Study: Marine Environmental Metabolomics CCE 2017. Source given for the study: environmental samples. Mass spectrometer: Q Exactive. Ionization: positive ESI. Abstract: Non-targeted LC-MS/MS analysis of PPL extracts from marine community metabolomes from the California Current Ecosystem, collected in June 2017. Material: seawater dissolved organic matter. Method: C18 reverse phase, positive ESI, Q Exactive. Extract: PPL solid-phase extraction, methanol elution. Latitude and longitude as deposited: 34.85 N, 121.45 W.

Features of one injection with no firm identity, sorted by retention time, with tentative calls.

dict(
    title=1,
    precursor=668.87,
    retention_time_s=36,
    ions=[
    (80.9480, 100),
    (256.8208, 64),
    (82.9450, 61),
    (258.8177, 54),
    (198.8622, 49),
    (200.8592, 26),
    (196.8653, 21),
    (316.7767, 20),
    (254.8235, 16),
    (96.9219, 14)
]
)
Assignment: Likely inorganic or metal-containing ion.

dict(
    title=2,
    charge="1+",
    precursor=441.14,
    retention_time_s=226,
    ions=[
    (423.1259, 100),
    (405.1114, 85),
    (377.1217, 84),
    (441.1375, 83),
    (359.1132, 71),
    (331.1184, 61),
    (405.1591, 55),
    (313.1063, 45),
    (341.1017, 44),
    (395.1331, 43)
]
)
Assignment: Formula: undetermined. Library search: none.

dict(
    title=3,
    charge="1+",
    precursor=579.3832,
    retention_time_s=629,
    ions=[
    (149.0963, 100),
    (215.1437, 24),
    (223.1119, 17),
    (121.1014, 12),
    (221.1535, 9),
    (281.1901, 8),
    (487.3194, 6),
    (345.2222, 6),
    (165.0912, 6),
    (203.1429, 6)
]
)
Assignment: Small ions: 149.0963 C10H13O+, 121.1014 C9H13+. Formula: undetermined. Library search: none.

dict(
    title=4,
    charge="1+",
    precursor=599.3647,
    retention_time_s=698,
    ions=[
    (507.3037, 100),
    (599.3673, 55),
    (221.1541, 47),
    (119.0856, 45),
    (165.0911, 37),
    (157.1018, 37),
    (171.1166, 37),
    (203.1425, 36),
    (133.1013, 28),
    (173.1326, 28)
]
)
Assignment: Small ions: 173.1326 C13H17+, 171.1166 C13H15+, 133.1013 C10H13+, 119.0856 C9H11+. Formula: undetermined. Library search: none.

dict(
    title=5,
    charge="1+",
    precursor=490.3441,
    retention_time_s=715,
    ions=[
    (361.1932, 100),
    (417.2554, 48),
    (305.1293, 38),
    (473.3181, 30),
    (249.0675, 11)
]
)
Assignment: Formula: undetermined. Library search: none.
